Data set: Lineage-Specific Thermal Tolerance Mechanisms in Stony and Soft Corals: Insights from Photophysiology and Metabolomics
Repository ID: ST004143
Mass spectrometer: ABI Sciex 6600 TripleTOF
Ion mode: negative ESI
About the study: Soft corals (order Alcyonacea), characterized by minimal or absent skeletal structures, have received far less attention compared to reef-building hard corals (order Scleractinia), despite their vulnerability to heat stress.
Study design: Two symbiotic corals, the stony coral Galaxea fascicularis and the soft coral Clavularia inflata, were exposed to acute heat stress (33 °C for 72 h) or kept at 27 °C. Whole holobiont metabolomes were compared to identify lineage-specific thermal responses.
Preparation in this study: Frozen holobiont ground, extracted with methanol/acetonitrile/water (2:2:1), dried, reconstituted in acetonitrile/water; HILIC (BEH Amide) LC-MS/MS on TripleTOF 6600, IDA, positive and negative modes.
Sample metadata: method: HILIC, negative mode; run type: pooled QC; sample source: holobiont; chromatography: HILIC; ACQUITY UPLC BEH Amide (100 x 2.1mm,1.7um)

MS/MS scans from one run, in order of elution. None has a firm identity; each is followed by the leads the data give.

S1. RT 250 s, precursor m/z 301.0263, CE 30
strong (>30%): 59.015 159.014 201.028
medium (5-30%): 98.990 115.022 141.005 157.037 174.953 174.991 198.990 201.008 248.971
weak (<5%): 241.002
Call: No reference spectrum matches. No formula scored well. By mass alone: 59.015 C2H3O2-.

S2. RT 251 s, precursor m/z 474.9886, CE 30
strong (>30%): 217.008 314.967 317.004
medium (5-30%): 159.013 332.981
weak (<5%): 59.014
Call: Likely inorganic or metal-containing ion. This scan alone may not settle the call.

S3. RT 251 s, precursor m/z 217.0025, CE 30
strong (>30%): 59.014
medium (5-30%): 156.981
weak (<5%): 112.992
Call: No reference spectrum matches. Tentative formulas, best first: C5H5N4O4S- 0.31. Precursor loses C2H4O2 to 156.981. By mass alone: 59.014 C2H3O2-.

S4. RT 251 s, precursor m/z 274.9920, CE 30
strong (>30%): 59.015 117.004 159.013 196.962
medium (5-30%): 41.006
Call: Likely inorganic or metal-containing ion. This scan alone may not settle the call.

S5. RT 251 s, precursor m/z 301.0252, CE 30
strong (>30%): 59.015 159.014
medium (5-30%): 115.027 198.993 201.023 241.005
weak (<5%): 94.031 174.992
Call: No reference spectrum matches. Tentative formulas, best first: C9H9N4O6S- 0.20. Precursor loses C2H4O2 to 241.005. By mass alone: 59.015 C2H3O2-.

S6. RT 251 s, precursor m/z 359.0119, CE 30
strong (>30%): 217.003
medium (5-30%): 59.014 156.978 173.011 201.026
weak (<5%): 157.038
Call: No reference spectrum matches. Tentative formulas, best first: C11H11N4O6S2- 0.62; C8H12N2O12P- 0.11. If right, neutral C11H12N4O6S2, [M-H]-. If C11H11N4O6S2-: fragment formulas: 217.003 C5H5N4O4S-, 59.014 C2H3O2-.

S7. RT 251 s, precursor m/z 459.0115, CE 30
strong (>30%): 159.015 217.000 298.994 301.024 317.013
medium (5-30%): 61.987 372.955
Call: Likely inorganic or metal-containing ion. This scan alone may not settle the call.

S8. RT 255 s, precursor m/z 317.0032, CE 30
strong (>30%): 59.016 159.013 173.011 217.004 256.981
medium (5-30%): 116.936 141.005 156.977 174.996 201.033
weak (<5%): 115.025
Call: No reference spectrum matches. Tentative formulas, best first: C9H9N4O5S2- 0.09. Precursor loses C2H4O2 to 256.981.

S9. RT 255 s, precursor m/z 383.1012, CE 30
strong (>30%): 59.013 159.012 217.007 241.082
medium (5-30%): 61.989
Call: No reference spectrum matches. Tentative formulas, best first: C15H19N4O6S- 0.25. By mass alone: 59.013 C2H3O2-.

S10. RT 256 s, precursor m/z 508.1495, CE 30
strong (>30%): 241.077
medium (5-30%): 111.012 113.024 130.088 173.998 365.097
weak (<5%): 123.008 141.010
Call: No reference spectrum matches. No formula scored well.

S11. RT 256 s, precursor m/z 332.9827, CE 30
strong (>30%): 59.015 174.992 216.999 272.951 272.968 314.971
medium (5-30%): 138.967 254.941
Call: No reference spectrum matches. No formula scored well. Precursor loses H2O to 314.971. By mass alone: 59.015 C2H3O2-.

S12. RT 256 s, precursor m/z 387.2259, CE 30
strong (>30%): 59.014 [C2H3O2-] 130.081
medium (5-30%): 61.992 116.072 [C5H10NO2-]
Call: Likely formula C17H32N4O6 ([M-H]-, ion C17H31N4O6-). This scan alone may not settle the call.

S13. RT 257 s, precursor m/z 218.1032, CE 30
strong (>30%): 59.014 [C2H3O2- acetate or sugar cross-ring ion] 60.018 71.050 [C4H7O- (piece *C(C)(C)CO)] 88.041 [C3H6NO2-]
medium (5-30%): 42.001 44.016 [CH2NO-] 60.994 [CHO3-] 71.014 [C3H3O2-] 98.059 99.046 [C5H7O2-] 116.069 146.078 146.095 156.980 157.991 174.010
weak (<5%): 99.040
Call: [M-H]- of C9H17NO5, probably pantothenic acid, CC(C)(CO)C(O)C(=O)NCCC(=O)O. Class: Organooxygen compounds.
Ranked candidates for C9H17NO5 [M-H]-: pantothenic acid, CC(C)(CO)C(O)C(=O)NCCC(=O)O (0.77); CC(C)(CO)C(O)C(=O)OCCC(N)=O (0.04); something else (0.19)

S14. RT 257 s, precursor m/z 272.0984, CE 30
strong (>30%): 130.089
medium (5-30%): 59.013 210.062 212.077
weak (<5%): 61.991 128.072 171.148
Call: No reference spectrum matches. No formula scored well. By mass alone: 130.089 C6H12NO2-, 59.013 C2H3O2-.

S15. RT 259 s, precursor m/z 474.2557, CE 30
strong (>30%): 400.216 412.218 430.231 [C20H37N3O3PS- (loss of C2H4O)] 444.231
medium (5-30%): 130.076 130.084
Call: Tentative composition C22H41N3O4PS-. This ion alone may not settle the call.

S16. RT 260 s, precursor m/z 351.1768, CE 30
strong (>30%): 130.087 [C6H12NO2-]
medium (5-30%): 59.014 [C2H3O2-] 101.024 [C4H5O3-] 142.048
weak (<5%): 100.041 [C4H6NO2-] 119.035 [C4H7O4-] 297.203
Call: Tentative composition C14H27N2O8-.

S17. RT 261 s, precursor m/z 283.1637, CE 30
strong (>30%): 130.087 [C6H12NO2-]
medium (5-30%): 59.015 [C2H3O2-]
weak (<5%): 122.081 201.026
Call: Likely formula C14H24N2O4 ([M-H]-, ion C14H23N2O4-). This scan alone may not settle the call.

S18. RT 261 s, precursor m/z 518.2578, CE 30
strong (>30%): 488.254 [C24H34N5O6- (loss of CH2O)] 518.261 [precursor]
medium (5-30%): 228.105 [C14H14NO2-]
weak (<5%): 139.086 171.067 171.077 186.126 201.084 431.220
Call: Likely formula C25H37N5O7 ([M-H]-, ion C25H36N5O7-). This scan alone may not settle the call.

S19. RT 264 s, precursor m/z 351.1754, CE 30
strong (>30%): 130.087 [C6H12NO2-]
medium (5-30%): 59.015 [C2H3O2-] 100.040 [C4H6NO2-] 119.032
weak (<5%): 101.027
Call: Tentative composition C14H27N2O8-.

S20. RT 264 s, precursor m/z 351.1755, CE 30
strong (>30%): 130.087 [C6H12NO2-]
medium (5-30%): 59.015 [C2H3O2-] 100.038
weak (<5%): 89.023 101.026 119.038
Call: Tentative composition C14H27N2O8-.

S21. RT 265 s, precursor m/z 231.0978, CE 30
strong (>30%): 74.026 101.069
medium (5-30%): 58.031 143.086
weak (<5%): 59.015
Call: Tentative composition C9H15N2O5-. This scan alone may not settle the call.

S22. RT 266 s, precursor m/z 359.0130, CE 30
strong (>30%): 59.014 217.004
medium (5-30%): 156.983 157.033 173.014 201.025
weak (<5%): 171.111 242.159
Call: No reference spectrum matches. Tentative formulas, best first: C11H11N4O6S2- 0.15. By mass alone: 59.014 C2H3O2-.

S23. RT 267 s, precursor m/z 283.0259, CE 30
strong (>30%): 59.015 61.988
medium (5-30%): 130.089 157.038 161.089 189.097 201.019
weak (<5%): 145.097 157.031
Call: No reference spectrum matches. No formula scored well. By mass alone: 59.015 C2H3O2-. The spectrum may be mixed.

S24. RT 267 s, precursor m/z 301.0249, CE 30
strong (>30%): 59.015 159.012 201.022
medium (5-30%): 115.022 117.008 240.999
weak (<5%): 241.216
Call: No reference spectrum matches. No formula scored well. By mass alone: 59.015 C2H3O2-.

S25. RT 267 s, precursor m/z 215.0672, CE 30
strong (>30%): 56.052 [C3H6N-] 74.023 84.048 87.008 [C3H3O3-] 98.025 [C4H4NO2-] 100.041 [C4H6NO2-] 126.057 [C6H8NO2- (loss of C2H3NO3)] 128.034 [C5H6NO3- (loss of C3H5NO2)]
medium (5-30%): 43.021 59.012 104.022
Call: Tentative composition C8H11N2O5-.
